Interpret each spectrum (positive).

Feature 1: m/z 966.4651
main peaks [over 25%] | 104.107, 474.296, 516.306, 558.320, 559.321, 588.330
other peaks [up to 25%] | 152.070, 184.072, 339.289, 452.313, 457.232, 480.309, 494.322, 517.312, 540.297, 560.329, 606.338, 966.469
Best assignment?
Low-mass fragments fit 152.070 C8H10NO2+, 104.107 C5H14NO+. Possible markers: 104.107 (choline). RT = 6.2 min

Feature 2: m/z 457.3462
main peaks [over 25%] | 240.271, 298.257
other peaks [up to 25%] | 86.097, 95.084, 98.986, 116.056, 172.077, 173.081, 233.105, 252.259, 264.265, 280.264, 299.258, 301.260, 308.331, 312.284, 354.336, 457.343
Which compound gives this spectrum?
Low-mass fragments fit 173.081 C9H9N4+. RT = 9.3 min

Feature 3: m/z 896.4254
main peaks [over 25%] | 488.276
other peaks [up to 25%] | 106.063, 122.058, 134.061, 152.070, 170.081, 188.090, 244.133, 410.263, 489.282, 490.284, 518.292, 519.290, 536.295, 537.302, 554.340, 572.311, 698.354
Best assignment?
Low-mass fragments fit 170.081 C8H12NO3+, 152.070 C8H10NO2+. RT = 5.7 min

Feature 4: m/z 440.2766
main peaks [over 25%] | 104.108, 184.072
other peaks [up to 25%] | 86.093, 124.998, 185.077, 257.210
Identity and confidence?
Probably LPC 12:0, C20H42NO7P, as [M+H]+. This scan alone may not settle the call. RT = 5.5 min

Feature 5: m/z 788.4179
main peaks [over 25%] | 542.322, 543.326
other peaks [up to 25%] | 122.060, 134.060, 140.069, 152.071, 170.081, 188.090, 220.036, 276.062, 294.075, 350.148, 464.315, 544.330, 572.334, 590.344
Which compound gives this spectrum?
Low-mass fragments fit 170.081 C8H12NO3+, 152.071 C8H10NO2+, 122.060 C7H8NO+. RT = 6.5 min

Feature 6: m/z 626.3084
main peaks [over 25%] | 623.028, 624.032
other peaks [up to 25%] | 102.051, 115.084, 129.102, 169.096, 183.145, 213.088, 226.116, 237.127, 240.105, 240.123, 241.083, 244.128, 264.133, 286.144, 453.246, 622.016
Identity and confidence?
Low-mass fragments fit 169.096 C8H13N2O2+, 129.102 C6H13N2O+. RT = 3.4 min

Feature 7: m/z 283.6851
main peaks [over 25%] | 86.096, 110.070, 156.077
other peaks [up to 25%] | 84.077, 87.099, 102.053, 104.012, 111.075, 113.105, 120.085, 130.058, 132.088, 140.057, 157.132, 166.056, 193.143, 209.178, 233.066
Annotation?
Unassigned. RT = 3.1 min

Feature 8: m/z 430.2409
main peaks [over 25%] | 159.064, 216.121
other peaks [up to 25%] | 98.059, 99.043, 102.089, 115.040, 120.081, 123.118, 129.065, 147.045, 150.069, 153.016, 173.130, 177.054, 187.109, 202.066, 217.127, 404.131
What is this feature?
Best ion formula, uncertain: C21H36NO8+. This scan alone may not settle the call. RT = 3.7 min

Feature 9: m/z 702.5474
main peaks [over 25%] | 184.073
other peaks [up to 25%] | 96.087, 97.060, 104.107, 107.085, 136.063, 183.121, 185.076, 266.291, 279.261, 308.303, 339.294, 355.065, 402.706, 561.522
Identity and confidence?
Low-mass fragments fit 107.085 C8H11+, 104.107 C5H14NO+. RT = 9.6 min

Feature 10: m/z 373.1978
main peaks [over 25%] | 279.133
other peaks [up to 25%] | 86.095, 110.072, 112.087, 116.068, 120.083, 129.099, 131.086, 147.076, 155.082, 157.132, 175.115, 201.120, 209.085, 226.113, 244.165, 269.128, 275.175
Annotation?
Best ion formula, uncertain: C20H30NaO5+. RT = 2.6 min

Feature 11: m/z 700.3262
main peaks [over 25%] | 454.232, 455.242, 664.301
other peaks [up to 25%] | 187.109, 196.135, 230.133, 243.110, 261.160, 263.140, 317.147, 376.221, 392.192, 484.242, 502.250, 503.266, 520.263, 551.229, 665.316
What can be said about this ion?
Mass differences fit C6H12O6 to 520.263, C12H20O10 to 376.221. RT = 3.6 min

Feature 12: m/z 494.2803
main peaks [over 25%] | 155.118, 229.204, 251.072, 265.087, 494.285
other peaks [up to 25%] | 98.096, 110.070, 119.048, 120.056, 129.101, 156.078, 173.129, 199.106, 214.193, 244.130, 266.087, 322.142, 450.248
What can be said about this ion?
Low-mass fragments fit 155.118 C8H15N2O+, 110.070 C5H8N3+, 98.096 C6H12N+. RT = 3.3 min

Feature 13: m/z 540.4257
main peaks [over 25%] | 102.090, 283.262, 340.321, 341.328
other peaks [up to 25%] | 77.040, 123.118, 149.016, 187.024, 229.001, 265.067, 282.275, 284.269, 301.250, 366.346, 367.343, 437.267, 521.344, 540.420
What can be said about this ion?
Likely formula C31H57NO6 ([M+H]+, ion C31H58NO6+). Likely class: Fatty Acyls. RT = 8.4 min.
Possible structures for C31H57NO6 [M+H]+ (probability): CCCCCCCCCCCCCCCC(=O)OCCN1C(C)(C)CC(OC(=O)CCC(=O)O)CC1(C)C (in silico) 0.23; other 0.77

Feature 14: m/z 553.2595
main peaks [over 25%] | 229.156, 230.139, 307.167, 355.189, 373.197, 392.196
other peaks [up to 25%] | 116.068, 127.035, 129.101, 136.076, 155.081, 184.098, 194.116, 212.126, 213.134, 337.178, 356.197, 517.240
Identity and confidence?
Mass differences fit C12H20O10 to 229.156. Low-mass fragments fit 155.081 C7H11N2O2+, 136.076 C8H10NO+. RT = 2.6 min

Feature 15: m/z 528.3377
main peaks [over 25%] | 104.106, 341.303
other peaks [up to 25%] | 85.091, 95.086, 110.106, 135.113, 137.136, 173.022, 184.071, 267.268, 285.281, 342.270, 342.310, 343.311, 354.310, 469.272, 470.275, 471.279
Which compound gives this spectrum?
Low-mass fragments fit 104.106 C5H14NO+, 95.086 C7H11+. Possible markers: 104.106 (choline). RT = 7.1 min

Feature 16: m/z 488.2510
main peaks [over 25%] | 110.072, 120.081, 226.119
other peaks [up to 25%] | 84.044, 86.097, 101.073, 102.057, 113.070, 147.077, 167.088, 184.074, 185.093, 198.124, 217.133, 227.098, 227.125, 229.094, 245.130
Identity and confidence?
Low-mass fragments fit 113.070 C5H9N2O+, 84.044 C4H6NO+. Possible markers: 84.044 (glutamate or glutamine fragment). RT = 3.2 min

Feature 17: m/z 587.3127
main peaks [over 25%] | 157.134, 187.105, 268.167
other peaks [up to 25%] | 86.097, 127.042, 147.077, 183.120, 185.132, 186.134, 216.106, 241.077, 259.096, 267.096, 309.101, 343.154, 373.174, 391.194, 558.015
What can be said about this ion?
No annotation. RT = 2.8 min

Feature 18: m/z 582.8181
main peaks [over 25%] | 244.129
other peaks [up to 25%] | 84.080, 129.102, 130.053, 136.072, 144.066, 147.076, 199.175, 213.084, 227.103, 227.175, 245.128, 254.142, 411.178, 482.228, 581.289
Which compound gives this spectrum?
Low-mass fragments fit 147.076 C5H11N2O3+, 129.102 C6H13N2O+. RT = 3.4 min

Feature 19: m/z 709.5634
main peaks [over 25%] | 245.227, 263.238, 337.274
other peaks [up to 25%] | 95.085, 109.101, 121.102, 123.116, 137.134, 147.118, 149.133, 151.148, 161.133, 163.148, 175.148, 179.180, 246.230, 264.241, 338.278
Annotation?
Composition C42H77O8+; not identified further. RT = 7.8 min

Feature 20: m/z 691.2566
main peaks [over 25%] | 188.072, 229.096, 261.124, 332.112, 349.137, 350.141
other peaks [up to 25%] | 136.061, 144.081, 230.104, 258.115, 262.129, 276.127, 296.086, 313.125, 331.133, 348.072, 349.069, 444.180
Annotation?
Likely formula C29H42N2O17 ([M+H]+, ion C29H43N2O17+). This scan alone may not settle the call. RT = 2.5 min

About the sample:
Sample origin: Mus musculus
Mass spectrometer: maXis
Sample metadata: treatment: vehicle gavage; health: healthy; background: antibiotic treated (ampicillin, vancomycin, neomycin, metronidazole); method: C18 reverse phase, ESI positive, maXis Impact HD; extract: methanol-water (7:3); material: stomach
Title: Antibiotic Mice All Tissue
Keywords: Antibiotics, Bile Acids, Mice tissue
Accession: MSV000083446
